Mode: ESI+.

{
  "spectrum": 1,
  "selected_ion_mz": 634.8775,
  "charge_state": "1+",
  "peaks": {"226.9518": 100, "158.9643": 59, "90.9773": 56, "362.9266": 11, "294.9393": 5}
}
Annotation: Likely inorganic or metal-containing ion. Eluted at 12.4 min.

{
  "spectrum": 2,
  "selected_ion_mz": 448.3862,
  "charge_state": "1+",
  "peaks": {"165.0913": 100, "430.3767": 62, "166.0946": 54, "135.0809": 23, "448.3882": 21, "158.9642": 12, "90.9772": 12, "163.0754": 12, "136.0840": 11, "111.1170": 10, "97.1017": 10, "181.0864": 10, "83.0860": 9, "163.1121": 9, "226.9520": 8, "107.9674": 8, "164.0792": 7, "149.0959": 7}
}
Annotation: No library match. No formula scored well. Neutral losses: H2O to 430.3767. Fragments with one fitting formula: 163.1121 C11H15O+, 135.0809 C9H11O+, 111.1170 C8H15+, 97.1017 C7H13+, 83.0860 C6H11+. Eluted at 12.2 min.

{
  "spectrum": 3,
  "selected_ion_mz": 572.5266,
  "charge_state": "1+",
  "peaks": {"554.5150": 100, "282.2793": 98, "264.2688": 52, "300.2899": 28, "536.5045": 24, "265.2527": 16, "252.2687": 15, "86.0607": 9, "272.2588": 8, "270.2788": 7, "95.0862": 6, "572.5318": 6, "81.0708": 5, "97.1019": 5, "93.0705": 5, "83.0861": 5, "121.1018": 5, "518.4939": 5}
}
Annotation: Tentatively the lipid Cer 34:0;O4 (C34H69NO5, [M+H]+). Eluted at 12.1 min.
Fragment ions: 81.0708 = C6H9+; 83.0861 = C6H11+; 86.0607 = C4H8NO+; 93.0705 = C7H9+; 95.0862 = C7H11+; 97.1019 = C7H13+; 121.1018 = C9H13+; 252.2687 = C17H34N+; 264.2688 = C18H34N+; 265.2527 = C18H33O+; 272.2588 = C16H34NO2+; 282.2793 = C18H36NO+; 300.2899 = C18H38NO2+; 518.4939 = C34H64NO2+; 536.5045 = C34H66NO3+; 554.5150 = C34H68NO4+; 572.5318 = C34H70NO5+ precursor

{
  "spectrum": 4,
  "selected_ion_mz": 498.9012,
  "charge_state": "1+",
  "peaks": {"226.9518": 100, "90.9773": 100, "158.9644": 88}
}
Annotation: Probably not a sample metabolite as such: salt cluster ion, C7H3O10F6Na6+. Eluted at 12.2 min.

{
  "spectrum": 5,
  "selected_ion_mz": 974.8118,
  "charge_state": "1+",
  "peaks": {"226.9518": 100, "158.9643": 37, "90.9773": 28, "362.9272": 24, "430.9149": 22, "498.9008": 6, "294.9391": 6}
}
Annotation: Probably not a sample metabolite as such: salt cluster ion, C14H10O24F6Na13+. Eluted at 12.5 min.

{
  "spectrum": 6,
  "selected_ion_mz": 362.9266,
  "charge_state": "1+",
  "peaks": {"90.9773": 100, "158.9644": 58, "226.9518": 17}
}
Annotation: Probably not a sample metabolite as such: salt cluster ion, C5H5O10Na6+. Eluted at 12.4 min.

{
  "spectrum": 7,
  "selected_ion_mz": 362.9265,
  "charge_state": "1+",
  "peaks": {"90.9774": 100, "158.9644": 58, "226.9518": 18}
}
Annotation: Likely inorganic or metal-containing ion. Eluted at 12.3 min.

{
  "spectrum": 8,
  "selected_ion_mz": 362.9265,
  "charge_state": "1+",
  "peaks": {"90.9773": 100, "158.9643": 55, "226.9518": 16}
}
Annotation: Probably not a sample metabolite as such: salt cluster ion, C5H5O10Na6+. Eluted at 12.2 min.

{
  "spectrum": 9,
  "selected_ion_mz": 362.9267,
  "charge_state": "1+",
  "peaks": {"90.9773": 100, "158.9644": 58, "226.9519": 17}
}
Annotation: Probably not a sample metabolite as such: salt cluster ion, C5H5O10Na6+. Eluted at 12.5 min.

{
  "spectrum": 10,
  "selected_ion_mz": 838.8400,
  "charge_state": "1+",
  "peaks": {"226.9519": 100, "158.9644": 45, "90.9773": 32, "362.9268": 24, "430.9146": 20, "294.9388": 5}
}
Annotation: Probably not a sample metabolite as such: salt cluster ion, C12H8O20F6Na11+. This scan alone may not settle the call. Eluted at 12.3 min.

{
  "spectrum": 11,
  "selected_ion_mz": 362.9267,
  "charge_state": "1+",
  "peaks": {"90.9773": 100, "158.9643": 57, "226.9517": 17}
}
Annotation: Probably not a sample metabolite as such: salt cluster ion, C5H5O10Na6+. Eluted at 12.1 min.

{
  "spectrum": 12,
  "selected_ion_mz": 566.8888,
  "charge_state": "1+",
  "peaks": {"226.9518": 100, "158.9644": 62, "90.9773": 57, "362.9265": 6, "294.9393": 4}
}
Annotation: Likely inorganic or metal-containing ion. Eluted at 12.5 min.

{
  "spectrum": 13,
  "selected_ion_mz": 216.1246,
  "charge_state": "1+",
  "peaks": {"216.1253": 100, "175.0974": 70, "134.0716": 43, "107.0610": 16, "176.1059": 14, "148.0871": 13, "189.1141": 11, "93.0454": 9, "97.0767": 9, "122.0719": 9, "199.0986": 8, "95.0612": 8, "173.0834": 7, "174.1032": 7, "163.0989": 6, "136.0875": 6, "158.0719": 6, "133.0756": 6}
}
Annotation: The ion is C11H14N5+. Eluted at 12.4 min.
Fragment ions: 93.0454 = C5H5N2+; 95.0612 = C5H7N2+; 97.0767 = C5H9N2+; 107.0610 = C6H7N2+; 122.0719 = C6H8N3+; 133.0756 = C8H9N2+; 134.0716 = C7H8N3+; 136.0875 = C7H10N3+; 148.0871 = C8H10N3+; 158.0719 = C9H8N3+; 163.0989 = C8H11N4+; 173.0834 = C9H9N4+; 174.1032 = C10H12N3+; 176.1059 = C9H12N4+•; 189.1141 = C10H13N4+; 199.0986 = C11H11N4+; 216.1253 = C11H14N5+ precursor

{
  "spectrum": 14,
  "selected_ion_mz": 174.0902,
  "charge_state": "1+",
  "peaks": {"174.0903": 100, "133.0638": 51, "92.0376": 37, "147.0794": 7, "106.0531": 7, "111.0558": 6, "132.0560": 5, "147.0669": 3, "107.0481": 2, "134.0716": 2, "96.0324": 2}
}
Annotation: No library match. No formula scored well. Neutral losses: HCN to 147.0794. Fragments with one fitting formula: 147.0669 C7H7N4+, 132.0560 C7H6N3+. Eluted at 12.3 min.

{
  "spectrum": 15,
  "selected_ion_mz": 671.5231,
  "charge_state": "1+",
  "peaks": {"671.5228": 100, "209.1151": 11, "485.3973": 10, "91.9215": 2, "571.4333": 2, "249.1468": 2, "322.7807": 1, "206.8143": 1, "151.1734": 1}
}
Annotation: Ion formula probably C40H72NaO6+. Eluted at 12.3 min.
Fragment ions: 209.1151 = C10H18NaO3+; 249.1468 = C13H22NaO3+; 485.3973 = C30H54NaO3+; 571.4333 = C34H60NaO5+; 671.5228 = C40H72NaO6+ precursor

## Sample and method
Source: Mus musculus
Instrument: Q Exactive
Study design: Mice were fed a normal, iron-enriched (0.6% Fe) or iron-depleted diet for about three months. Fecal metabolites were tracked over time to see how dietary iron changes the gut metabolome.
Preparation in this study: Fecal samples extracted with methanol-water (4:1) with sulfadimethoxine internal standard; reverse-phase C18 LC-MS on Q Exactive, positive electrospray.
Sample metadata: time: day 96; material: feces; treatment: iron-enriched diet (0.6% Fe); extract: methanol-water (4:1); method: C18 reverse phase, positive ESI, Q Exactive; health: healthy
Dataset: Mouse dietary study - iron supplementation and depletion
